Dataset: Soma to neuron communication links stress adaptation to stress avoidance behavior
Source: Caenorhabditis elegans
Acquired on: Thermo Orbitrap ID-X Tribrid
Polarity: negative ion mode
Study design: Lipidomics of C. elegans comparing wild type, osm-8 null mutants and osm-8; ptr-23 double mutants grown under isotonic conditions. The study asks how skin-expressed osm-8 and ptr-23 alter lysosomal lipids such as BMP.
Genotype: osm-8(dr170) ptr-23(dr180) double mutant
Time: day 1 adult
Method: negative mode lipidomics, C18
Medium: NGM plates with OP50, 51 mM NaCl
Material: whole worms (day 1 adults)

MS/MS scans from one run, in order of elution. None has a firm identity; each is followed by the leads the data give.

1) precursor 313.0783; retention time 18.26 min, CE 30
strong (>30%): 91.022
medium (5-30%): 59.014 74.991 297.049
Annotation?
Tentative formulas, best first: C11H21O6S2- (score 0.83, explains 73%). If right, neutral C11H22O6S2, [M-H]-. If C11H21O6S2-: main product ions: 91.022 C3H7OS-, 74.991 C2H3OS-, 59.014 C2H3O2-.

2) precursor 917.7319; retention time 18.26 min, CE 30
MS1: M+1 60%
strong (>30%): 168.043 [C4H11NO4P-] 843.695 [C48H96N2O7P- (C3H6O2 lost)]
medium (5-30%): 844.695
Which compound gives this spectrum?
A weak lead: SM 44:1;O3, C49H99N2O7P, [M+CH3COO]-.

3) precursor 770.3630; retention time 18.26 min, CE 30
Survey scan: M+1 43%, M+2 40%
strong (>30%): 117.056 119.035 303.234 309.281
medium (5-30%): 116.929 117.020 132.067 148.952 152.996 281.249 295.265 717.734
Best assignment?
No annotation.

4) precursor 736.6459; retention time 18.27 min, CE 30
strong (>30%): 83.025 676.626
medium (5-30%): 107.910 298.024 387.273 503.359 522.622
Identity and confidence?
Probably Cer 43:2;O3, C43H83NO4, as [M+CH3COO]-.

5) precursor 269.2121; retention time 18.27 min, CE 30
strong (>30%): 269.213 [C16H29O3- (precursor)]
medium (5-30%): 59.199 143.072 [C7H11O3-]
Annotation?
Composition C16H29O3-; not identified further. This scan alone may not settle the call. The spectrum may be mixed.

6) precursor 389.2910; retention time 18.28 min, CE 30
strong (>30%): 59.014 [C2H3O2-]
Annotation?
Tentative composition C21H41O6-. The spectrum may be mixed.

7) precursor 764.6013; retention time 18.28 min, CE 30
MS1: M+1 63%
strong (>30%): 112.985 [C2H2NaO4-]
What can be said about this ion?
Tentative composition C43H83NNaO8-. Another ion of the same compound would help confirm this.

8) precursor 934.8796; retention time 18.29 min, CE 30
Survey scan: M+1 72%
strong (>30%): 650.610 [C41H80NO4-]
medium (5-30%): 283.263 408.388 602.589 [C40H76NO2-] 651.611
weak (<5%): 337.351 383.356
Best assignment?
Tentative composition C59H116NO6-. This scan alone may not settle the call.

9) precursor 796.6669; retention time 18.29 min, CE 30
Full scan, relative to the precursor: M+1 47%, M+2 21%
strong (>30%): 87.009 [C3H3O3-] 145.051 [C6H9O4-]
medium (5-30%): 127.040 [C6H7O3-]
weak (<5%): 145.088 [C7H13O3-]
What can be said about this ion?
Tentative composition C47H90NO8-. Another ion of the same compound would help confirm this.

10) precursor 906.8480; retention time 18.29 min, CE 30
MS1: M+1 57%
strong (>30%): 650.609 [C41H80NO4-]
medium (5-30%): 255.198 408.387 651.610
weak (<5%): 254.251 255.123 [C13H19O5-] 255.232 [C16H31O2-] 337.349
What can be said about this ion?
Tentative composition C57H112NO6-.

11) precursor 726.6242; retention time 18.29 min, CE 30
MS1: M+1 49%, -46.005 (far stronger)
strong (>30%): 650.608 [C41H80NO4- (C2H4O3 lost)]
medium (5-30%): 96.917 219.238 424.377 579.766
Annotation?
Tentative composition C43H84NO7-.

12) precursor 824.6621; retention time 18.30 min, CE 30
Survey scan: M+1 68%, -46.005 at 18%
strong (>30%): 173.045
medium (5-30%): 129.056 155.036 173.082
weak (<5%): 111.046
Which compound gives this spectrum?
Unknown.

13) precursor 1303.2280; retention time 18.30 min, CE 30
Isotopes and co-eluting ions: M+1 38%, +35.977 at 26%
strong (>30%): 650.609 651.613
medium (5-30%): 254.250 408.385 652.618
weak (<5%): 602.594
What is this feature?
Tentative composition C82H161N2O8-. What was isolated is the M+1 isotope of that ion.

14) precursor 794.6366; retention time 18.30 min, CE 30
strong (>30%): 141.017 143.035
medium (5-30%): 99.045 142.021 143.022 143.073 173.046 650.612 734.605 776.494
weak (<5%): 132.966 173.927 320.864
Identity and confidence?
No annotation. The spectrum may be mixed.

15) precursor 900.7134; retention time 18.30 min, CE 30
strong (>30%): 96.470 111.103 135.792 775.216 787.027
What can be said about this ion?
Tentative composition C51H98NO11-. This scan alone may not settle the call. Much of the strong signal is not assigned to this ion.

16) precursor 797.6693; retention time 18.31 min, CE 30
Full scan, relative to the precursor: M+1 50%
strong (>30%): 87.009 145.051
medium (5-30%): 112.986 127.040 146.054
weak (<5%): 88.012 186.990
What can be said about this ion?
Unknown.

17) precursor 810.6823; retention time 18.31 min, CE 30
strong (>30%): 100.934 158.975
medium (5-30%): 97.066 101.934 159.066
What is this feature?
Not annotated. The spectrum may be mixed.

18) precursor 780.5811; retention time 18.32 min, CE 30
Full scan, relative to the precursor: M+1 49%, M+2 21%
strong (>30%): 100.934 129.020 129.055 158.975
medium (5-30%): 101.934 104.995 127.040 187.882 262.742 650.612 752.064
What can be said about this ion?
Not annotated.

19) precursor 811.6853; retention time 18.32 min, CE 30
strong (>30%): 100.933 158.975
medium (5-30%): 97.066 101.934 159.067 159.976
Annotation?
Unknown. The spectrum may be mixed.
